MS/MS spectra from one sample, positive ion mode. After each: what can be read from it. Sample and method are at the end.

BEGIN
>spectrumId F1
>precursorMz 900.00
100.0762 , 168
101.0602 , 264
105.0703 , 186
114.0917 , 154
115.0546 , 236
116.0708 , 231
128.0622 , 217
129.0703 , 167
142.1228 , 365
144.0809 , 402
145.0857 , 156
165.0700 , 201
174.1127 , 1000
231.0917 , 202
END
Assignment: Fragments with one fitting formula: 174.1127 C8H16NO3+, 144.0809 C10H10N+, 142.1228 C8H16NO+, 129.0703 C10H9+, 116.0708 C5H10NO2+, 115.0546 C9H7+, 114.0917 C6H12NO+, 105.0703 C8H9+, 101.0602 C5H9O2+, 100.0762 C5H10NO+. No formula scored well. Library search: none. tR 4.9 min.

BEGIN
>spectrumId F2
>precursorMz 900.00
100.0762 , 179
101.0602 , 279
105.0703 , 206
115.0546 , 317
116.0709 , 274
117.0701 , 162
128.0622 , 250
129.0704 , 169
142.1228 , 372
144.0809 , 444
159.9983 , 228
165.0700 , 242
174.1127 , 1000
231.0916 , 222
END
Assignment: Fragments with one fitting formula: 174.1127 C8H16NO3+, 144.0809 C10H10N+, 142.1228 C8H16NO+, 129.0704 C10H9+, 117.0701 C9H9+, 116.0709 C5H10NO2+, 115.0546 C9H7+, 105.0703 C8H9+, 101.0602 C5H9O2+, 100.0762 C5H10NO+. No formula scored well. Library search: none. tR 4.9 min.

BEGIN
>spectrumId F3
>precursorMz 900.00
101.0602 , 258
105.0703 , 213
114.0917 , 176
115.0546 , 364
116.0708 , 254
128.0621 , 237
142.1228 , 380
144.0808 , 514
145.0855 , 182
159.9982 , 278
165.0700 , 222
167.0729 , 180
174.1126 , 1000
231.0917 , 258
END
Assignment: Fragments with one fitting formula: 174.1126 C8H16NO3+, 144.0808 C10H10N+, 142.1228 C8H16NO+, 116.0708 C5H10NO2+, 115.0546 C9H7+, 114.0917 C6H12NO+, 105.0703 C8H9+, 101.0602 C5H9O2+. No formula scored well. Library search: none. tR 4.9 min.

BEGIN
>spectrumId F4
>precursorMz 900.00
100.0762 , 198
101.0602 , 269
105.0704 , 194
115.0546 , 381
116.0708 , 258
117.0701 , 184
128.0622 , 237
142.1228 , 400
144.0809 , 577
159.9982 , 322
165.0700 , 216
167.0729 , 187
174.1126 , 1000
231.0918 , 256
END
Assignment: Fragments with one fitting formula: 174.1126 C8H16NO3+, 144.0809 C10H10N+, 142.1228 C8H16NO+, 117.0701 C9H9+, 116.0708 C5H10NO2+, 115.0546 C9H7+, 105.0704 C8H9+, 101.0602 C5H9O2+, 100.0762 C5H10NO+. No formula scored well. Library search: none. tR 5.0 min.

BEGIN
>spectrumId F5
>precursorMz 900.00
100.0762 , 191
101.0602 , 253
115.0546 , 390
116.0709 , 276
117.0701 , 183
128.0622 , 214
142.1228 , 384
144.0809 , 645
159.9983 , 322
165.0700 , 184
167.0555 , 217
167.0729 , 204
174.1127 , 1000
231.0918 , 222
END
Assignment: Fragments with one fitting formula: 174.1127 C8H16NO3+, 144.0809 C10H10N+, 142.1228 C8H16NO+, 117.0701 C9H9+, 116.0709 C5H10NO2+, 115.0546 C9H7+, 101.0602 C5H9O2+, 100.0762 C5H10NO+. No formula scored well. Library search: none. tR 5.0 min.

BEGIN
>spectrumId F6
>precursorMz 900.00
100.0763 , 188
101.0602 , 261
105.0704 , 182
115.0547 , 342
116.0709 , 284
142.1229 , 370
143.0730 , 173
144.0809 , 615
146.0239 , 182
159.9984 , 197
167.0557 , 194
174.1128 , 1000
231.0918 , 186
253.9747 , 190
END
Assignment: Fragments with one fitting formula: 174.1128 C8H16NO3+, 144.0809 C10H10N+, 142.1229 C8H16NO+, 116.0709 C5H10NO2+, 115.0547 C9H7+, 105.0704 C8H9+, 101.0602 C5H9O2+, 100.0763 C5H10NO+. No formula scored well. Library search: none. tR 5.0 min.

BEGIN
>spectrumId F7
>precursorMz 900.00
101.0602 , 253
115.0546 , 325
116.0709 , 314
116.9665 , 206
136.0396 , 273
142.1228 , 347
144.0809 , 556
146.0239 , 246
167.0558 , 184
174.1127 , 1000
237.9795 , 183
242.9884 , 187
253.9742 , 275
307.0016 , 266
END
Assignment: Fragments with one fitting formula: 174.1127 C8H16NO3+, 144.0809 C10H10N+, 142.1228 C8H16NO+, 116.0709 C5H10NO2+, 115.0546 C9H7+, 101.0602 C5H9O2+. No formula scored well. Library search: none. tR 5.0 min.

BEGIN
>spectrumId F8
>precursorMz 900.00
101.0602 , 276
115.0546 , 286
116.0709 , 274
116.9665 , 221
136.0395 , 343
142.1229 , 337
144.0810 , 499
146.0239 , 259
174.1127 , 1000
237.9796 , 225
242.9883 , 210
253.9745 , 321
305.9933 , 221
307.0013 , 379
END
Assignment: Fragments with one fitting formula: 174.1127 C8H16NO3+, 144.0810 C10H10N+, 142.1229 C8H16NO+, 116.0709 C5H10NO2+, 115.0546 C9H7+, 101.0602 C5H9O2+. No formula scored well. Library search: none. tR 5.0 min.

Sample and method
MS platform: Q Exactive HF
Preparation in this study: Mixture of known natural product standards analysed on a Q Exactive HF with DDA MS/MS or all-ion fragmentation.
Study design: A mixture of known natural products was analysed to compare data-dependent MS/MS acquisition with all-ion fragmentation on the same instrument. The runs differ only in acquisition mode.
Method: all ion fragmentation (AIF), Q Exactive HF
Material: mixture of known natural products
Run type: standard
Data set: DDA MS/MS and AIF of a mixture of known Natural Products.
Keywords: DDA, AIF, Natural Products
